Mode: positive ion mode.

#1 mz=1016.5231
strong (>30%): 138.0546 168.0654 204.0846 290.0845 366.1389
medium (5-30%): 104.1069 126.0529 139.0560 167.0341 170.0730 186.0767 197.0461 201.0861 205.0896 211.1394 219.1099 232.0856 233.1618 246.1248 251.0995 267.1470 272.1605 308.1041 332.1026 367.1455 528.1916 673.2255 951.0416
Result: By mass alone: 104.1069 C5H14NO+. Formula: undetermined. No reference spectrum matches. Observed at 5.7 min.

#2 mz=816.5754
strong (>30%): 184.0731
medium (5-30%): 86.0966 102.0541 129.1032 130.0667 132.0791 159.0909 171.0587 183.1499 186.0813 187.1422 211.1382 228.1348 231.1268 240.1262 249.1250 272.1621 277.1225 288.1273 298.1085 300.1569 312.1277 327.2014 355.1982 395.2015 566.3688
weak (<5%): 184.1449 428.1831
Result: Likely the lipid PC 36:3;O2 (C44H82NO10P, [M+H]+). Estimated probability 0.76. Observed at 6.0 min.
Peak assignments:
m/z 395.2015 C28H27O2+
m/z 298.1085 C17H16NO4+
m/z 277.1225 C19H17O2+
m/z 228.1348 C8H23NO4P+
m/z 102.0541 C4H8NO2+
m/z 86.0966 C5H12N+

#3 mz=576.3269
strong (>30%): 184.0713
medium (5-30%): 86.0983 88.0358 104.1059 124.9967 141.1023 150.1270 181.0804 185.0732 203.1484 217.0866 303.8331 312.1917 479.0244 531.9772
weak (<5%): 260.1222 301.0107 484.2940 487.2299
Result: Likely formula C28H50NO9P ([M+H]+, ion C28H51NO9P+). Class: Glycerophospholipids. Estimated probability 0.77. Observed at 5.2 min.
Peak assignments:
m/z 312.1917 C13H31NO5P+
m/z 217.0866 C13H13O3+
m/z 150.1270 C10H16N+
m/z 104.1059 C5H14NO+

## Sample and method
Organism or sample type: Mus musculus
Acquired on: maXis
Preparation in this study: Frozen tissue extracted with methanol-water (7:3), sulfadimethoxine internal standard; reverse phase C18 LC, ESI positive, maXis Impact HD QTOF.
This injection: method: C18 reverse phase, ESI positive, maXis Impact HD; extract: methanol-water (7:3); background: antibiotic treated (ampicillin, vancomycin, neomycin, metronidazole); material: blood; treatment: gavage of Tyrosocholic acid; health: healthy
Data set: Antibiotic Mice All Tissue
